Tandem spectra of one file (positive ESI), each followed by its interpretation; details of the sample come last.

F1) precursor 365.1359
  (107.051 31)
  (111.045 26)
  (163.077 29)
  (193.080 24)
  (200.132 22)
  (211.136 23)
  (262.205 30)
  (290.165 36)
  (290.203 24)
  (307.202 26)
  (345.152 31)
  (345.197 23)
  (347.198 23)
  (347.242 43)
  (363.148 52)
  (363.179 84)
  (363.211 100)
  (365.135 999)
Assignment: Tentative composition C20H22NaO5+. This ion alone may not settle the call. tR 235 s.

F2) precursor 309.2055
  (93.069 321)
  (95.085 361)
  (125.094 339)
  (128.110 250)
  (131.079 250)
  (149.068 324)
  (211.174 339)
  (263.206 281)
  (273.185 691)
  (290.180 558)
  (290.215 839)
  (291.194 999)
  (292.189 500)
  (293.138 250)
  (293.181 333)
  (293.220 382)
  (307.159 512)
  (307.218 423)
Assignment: The ion is C18H29O4+. tR 230 s.

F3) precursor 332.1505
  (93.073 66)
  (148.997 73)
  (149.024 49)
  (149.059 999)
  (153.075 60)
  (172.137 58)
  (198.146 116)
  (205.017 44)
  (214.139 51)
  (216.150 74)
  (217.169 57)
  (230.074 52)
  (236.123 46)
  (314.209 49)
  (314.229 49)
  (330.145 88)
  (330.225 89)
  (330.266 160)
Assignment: Likely formula C18H18O5 ([M+NH4]+, ion C18H22NO5+). This scan alone may not settle the call. tR 223 s.
Peak formulas, by exact mass: 153.075: C5H13O5+; 149.059: C9H9O2+; 149.024: C8H5O3+
Structure candidates for C18H18O5 [M+NH4]+, most likely first: Diethylene glycol dibenzoate, O=C(OCCOCCOC(=O)c1ccccc1)c1ccccc1, p=43%; other, p=57%

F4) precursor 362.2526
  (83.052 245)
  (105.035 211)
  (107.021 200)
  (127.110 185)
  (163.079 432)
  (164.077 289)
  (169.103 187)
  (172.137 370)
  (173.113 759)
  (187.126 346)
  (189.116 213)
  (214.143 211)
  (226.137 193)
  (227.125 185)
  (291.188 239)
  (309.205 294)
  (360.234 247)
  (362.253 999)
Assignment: Tentative composition C18H36NO6+. The call may need more than this one scan. Much of the strong signal is not assigned to this ion. tR 230 s.

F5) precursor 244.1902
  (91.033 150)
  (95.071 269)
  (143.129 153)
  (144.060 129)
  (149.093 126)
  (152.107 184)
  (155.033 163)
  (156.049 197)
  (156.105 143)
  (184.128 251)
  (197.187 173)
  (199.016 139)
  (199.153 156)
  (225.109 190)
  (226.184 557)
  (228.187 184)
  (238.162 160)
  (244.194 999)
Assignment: Tentative composition C13H26NO3+. This scan alone may not settle the call. tR 230 s.

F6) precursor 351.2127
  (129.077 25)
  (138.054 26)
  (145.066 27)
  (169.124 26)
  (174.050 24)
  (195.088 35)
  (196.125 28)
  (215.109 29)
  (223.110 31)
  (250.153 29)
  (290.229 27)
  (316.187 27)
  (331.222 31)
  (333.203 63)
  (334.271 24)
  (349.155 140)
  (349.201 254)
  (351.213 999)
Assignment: Tentative composition C18H32NaO5+. This scan alone may not settle the call. tR 224 s.

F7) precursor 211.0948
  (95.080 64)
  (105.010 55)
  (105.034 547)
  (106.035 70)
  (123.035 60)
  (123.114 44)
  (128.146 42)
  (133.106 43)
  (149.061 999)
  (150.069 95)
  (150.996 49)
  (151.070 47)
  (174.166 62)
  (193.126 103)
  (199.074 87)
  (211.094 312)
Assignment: Likely 2-(2-Hydroxyethoxy)ethyl benzoate, O=C(OCCOCCO)c1ccccc1 (C11H14O4, [M+H]+). This scan alone may not settle the call. tR 216 s.
Peak formulas, by exact mass: 149.061: C9H9O2+ (piece *CCOC(=O)c1ccccc1); 105.034: C7H5O+ benzoyl
Structure candidates for C11H14O4 [M+H]+, most likely first: 2-(2-Hydroxyethoxy)ethyl benzoate, O=C(OCCOCCO)c1ccccc1, p=77%; other, p=23%

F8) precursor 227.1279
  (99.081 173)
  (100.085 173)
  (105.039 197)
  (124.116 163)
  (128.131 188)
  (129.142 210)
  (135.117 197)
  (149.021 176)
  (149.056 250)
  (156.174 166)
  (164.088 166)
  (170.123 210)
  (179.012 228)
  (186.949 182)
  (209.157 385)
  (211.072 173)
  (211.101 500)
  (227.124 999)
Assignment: No confident match or formula. tR 222 s.

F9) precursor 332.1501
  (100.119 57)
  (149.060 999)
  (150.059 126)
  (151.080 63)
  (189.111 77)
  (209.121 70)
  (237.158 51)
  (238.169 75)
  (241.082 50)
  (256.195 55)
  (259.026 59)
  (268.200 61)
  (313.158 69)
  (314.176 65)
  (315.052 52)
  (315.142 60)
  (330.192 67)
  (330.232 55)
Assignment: The ion is C18H22NO5+. This scan alone may not settle the call. tR 218 s.
Peak formulas, by exact mass: 189.111: C9H17O4+; 149.060: C9H9O2+
Structure candidates for C18H18O5 [M+NH4]+, most likely first: Diethylene glycol dibenzoate, O=C(OCCOCCOC(=O)c1ccccc1)c1ccccc1, p=30%; other, p=70%

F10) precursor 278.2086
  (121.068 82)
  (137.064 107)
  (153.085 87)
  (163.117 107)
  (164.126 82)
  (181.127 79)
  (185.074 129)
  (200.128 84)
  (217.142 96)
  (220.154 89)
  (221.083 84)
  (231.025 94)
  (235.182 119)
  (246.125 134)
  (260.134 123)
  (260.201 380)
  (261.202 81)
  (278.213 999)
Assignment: Tentative composition C17H28NO2+. This scan alone may not settle the call. tR 220 s.

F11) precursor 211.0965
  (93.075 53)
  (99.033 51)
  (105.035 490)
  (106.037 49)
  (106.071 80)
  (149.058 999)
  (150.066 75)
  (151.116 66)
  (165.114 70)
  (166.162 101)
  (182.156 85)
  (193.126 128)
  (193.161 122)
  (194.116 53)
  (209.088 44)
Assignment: Likely 2-(2-Hydroxyethoxy)ethyl benzoate, O=C(OCCOCCO)c1ccccc1 (C11H14O4, [M+H]+). Class: Benzene and substituted derivatives. This scan alone may not settle the call. tR 234 s.
Peak formulas, by exact mass: 149.058: C9H9O2+ (piece *CCOC(=O)c1ccccc1); 105.035: C7H5O+ benzoyl
Structure candidates for C11H14O4 [M+H]+, most likely first: 2-(2-Hydroxyethoxy)ethyl benzoate, O=C(OCCOCCO)c1ccccc1, p=77%; other, p=23%

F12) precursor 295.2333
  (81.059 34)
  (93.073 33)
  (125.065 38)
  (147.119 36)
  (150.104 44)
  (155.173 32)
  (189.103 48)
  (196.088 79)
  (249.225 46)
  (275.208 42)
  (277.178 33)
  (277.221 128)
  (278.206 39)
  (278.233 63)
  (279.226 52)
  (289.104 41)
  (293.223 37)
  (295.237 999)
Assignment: Neutral losses: NH3 to 278.206. tR 231 s.

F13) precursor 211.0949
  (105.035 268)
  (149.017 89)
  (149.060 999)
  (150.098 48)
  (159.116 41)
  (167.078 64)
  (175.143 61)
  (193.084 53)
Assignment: Likely 2-(2-Hydroxyethoxy)ethyl benzoate, O=C(OCCOCCO)c1ccccc1 (C11H14O4, [M+H]+). tR 224 s.
Peak formulas, by exact mass: 193.084: C11H13O3+ (loss of H2O); 149.060: C9H9O2+ (piece *CCOC(=O)c1ccccc1); 105.035: C7H5O+ benzoyl
Structure candidates for C11H14O4 [M+H]+, most likely first: 2-(2-Hydroxyethoxy)ethyl benzoate, O=C(OCCOCCO)c1ccccc1, p=73%; other, p=27%

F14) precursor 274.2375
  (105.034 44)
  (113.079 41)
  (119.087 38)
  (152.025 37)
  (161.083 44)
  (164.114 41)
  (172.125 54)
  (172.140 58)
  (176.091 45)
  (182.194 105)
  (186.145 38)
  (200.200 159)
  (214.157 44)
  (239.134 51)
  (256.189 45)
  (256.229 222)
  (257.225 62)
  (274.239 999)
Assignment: Tentative composition C15H32NO3+. tR 228 s.

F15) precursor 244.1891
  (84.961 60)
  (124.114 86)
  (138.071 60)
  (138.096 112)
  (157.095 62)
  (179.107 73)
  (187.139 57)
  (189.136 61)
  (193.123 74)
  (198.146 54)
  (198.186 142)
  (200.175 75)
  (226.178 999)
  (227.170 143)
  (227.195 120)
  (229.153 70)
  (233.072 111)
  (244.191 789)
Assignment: Tentative composition C13H26NO3+. tR 228 s.
Peak formulas, by exact mass: 244.191: precursor; 226.178: C13H24NO2+ (loss of H2O); 198.186: C12H24NO+ (loss of CH2O2)

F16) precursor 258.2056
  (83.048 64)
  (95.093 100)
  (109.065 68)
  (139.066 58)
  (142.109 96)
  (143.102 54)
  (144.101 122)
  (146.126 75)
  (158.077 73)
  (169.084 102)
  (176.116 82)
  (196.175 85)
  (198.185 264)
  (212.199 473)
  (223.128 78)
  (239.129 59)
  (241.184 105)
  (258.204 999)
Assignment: Tentative composition C14H28NO3+. tR 215 s.

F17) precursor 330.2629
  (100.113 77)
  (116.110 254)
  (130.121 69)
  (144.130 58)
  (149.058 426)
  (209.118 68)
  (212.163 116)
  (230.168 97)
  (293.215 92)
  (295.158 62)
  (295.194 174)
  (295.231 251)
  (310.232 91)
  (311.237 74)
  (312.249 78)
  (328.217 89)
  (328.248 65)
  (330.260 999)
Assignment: Tentative composition C18H36NO4+. tR 230 s.

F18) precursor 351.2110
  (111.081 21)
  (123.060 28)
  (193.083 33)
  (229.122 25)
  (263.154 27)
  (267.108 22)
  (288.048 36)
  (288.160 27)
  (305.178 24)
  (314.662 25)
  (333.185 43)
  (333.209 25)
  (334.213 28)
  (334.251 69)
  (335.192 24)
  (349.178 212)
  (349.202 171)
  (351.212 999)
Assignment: Tentative composition C18H32NaO5+. This scan alone may not settle the call. tR 225 s.

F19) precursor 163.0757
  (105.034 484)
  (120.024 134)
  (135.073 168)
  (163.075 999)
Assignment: Tentative composition C10H11O2+. Possibly formed in the source. tR 217 s.
Peak formulas, by exact mass: 163.075: precursor; 105.034: C7H5O+ (loss of C3H6O)

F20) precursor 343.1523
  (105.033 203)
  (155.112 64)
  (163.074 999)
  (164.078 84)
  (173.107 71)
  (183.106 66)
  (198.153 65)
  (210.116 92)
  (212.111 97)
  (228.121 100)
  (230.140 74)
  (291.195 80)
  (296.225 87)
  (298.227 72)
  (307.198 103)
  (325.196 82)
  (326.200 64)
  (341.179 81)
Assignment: [M+H]+ of C20H22O5; best candidate, uncertain: Di(propylene glycol) dibenzoate, CC(COCC(C)OC(=O)c1ccccc1)OC(=O)c1ccccc1. tR 216 s.
Peak formulas, by exact mass: 163.074: C10H11O2+; 105.033: C7H5O+
Structure candidates for C20H22O5 [M+H]+, most likely first: Di(propylene glycol) dibenzoate, CC(COCC(C)OC(=O)c1ccccc1)OC(=O)c1ccccc1, p=54%; 2-(2-benzoyloxypropoxy)propyl benzoate, CC(COC(=O)c1ccccc1)OCC(C)OC(=O)c1ccccc1, p=7%; 3-(3-benzoyloxypropoxy)propyl benzoate, O=C(OCCCOCCCOC(=O)c1ccccc1)c1ccccc1, p=6%; other, p=33%

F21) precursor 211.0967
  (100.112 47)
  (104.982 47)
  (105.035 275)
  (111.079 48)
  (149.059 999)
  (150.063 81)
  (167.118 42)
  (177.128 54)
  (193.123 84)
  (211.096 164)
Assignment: Likely 2-(2-Hydroxyethoxy)ethyl benzoate, O=C(OCCOCCO)c1ccccc1 (C11H14O4, [M+H]+). Class: Benzene and substituted derivatives. This scan alone may not settle the call. tR 227 s.
Peak formulas, by exact mass: 211.096: precursor; 149.059: C9H9O2+ (piece *CCOC(=O)c1ccccc1); 111.079: C7H11O+; 105.035: C7H5O+ benzoyl
Structure candidates for C11H14O4 [M+H]+, most likely first: 2-(2-Hydroxyethoxy)ethyl benzoate, O=C(OCCOCCO)c1ccccc1, p=76%; other, p=24%

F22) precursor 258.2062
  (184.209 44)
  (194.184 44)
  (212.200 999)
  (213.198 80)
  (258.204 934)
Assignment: Likely formula C14H27NO3 ([M+H]+, ion C14H28NO3+). Class: Carboxylic acids and derivatives. tR 218 s.
Peak formulas, by exact mass: 258.204: precursor; 212.200: C13H26NO+ (loss of CH2O2)

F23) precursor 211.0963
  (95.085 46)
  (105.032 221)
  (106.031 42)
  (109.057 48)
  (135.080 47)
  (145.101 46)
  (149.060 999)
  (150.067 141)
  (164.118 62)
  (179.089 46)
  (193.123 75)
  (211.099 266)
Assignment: Likely 2-(2-Hydroxyethoxy)ethyl benzoate, O=C(OCCOCCO)c1ccccc1 (C11H14O4, [M+H]+). Class: Benzene and substituted derivatives. tR 221 s.
Peak formulas, by exact mass: 149.060: C9H9O2+ (piece *CCOC(=O)c1ccccc1); 135.080: C9H11O+ (loss of C2H4O3); 105.032: C7H5O+ benzoyl; 95.085: C7H11+
Structure candidates for C11H14O4 [M+H]+, most likely first: 2-(2-Hydroxyethoxy)ethyl benzoate, O=C(OCCOCCO)c1ccccc1, p=78%; other, p=22%

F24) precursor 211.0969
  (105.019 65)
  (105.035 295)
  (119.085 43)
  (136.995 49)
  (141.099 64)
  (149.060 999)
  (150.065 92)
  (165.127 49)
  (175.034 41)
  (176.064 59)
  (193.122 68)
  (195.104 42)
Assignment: Likely 2-(2-Hydroxyethoxy)ethyl benzoate, O=C(OCCOCCO)c1ccccc1 (C11H14O4, [M+H]+). Class: Benzene and substituted derivatives. This scan alone may not settle the call. tR 218 s.
Peak formulas, by exact mass: 149.060: C9H9O2+ (piece *CCOC(=O)c1ccccc1); 119.085: C9H11+ (loss of C2H4O4); 105.035: C7H5O+ benzoyl; 105.019: C3H5O4+
Structure candidates for C11H14O4 [M+H]+, most likely first: 2-(2-Hydroxyethoxy)ethyl benzoate, O=C(OCCOCCO)c1ccccc1, p=77%; other, p=23%

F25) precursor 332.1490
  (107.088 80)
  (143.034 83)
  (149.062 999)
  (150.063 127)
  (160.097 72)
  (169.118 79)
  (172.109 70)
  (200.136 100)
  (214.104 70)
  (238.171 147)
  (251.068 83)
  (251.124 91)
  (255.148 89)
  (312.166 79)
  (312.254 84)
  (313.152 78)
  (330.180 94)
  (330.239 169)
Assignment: The ion is C18H22NO5+. This scan alone may not settle the call. Much of the strong signal is not assigned to this ion. tR 220 s.

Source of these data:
Source given for the study: environmental samples
MS platform: maXis
Study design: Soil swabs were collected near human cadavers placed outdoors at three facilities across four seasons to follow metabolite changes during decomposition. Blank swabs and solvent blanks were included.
Sample: setting: semi-arid steppe facility; material: soil swab near human cadaver; method: reverse phase C18, positive ESI, maXis II; treatment: cadaver decomposition
Data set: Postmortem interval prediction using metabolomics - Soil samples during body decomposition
